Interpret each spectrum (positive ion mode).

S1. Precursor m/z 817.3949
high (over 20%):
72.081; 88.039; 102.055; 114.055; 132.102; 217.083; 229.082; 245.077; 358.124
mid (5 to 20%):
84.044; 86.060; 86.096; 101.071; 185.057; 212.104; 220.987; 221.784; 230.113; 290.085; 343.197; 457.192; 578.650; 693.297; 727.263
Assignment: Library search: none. No formula scored well. By mass alone: 132.102 C6H14NO2+, 114.055 C5H8NO2+, 102.055 C4H8NO2+, 101.071 C4H9N2O+, 88.039 C3H6NO2+, 86.096 C5H12N+, 86.060 C4H8NO+, 84.044 C4H6NO+, 72.081 C4H10N+. RT = 3.0 min

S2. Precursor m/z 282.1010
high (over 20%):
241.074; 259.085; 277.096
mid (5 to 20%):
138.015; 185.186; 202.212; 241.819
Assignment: Likely metal adduct ion. Estimated probability 0.75. RT = 3.7 min

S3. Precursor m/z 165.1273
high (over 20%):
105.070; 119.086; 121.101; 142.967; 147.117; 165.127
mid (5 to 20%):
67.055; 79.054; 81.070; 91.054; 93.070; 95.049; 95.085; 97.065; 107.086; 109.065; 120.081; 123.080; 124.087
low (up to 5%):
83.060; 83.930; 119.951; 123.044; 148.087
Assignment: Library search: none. No formula scored well. Neutral losses: H2O to 147.117, C2H6O to 119.086, C4H8 to 109.065. By mass alone: 147.117 C11H15+, 124.087 C6H10N3+, 123.080 C8H11O+, 121.101 C9H13+, 120.081 C8H10N+, 119.086 C9H11+, 109.065 C7H9O+, 107.086 C8H11+, 105.070 C8H9+, 97.065 C6H9O+, 95.085 C7H11+, 95.049 C6H7O+, 93.070 C7H9+, 91.054 C7H7+, 81.070 C6H9+, 79.054 C6H7+, 67.055 C5H7+. Possible markers: 120.081 (phenylalanine immonium), 91.054 (benzyl or tropylium). RT = 4.0 min

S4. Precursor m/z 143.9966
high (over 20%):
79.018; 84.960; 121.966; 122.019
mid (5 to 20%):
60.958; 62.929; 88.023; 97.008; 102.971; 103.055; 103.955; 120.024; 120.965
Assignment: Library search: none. No formula scored well. By mass alone: 79.018 C5H3O+. RT = 5.6 min

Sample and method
Organism or sample type: Rattus norvegicus
Acquired on: Q Exactive
Method: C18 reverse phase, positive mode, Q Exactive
Material: cecum
Setting: site NY
Extract: 50% MeOH
Title: CMI - SEED - Cecum Metabolomics
MassIVE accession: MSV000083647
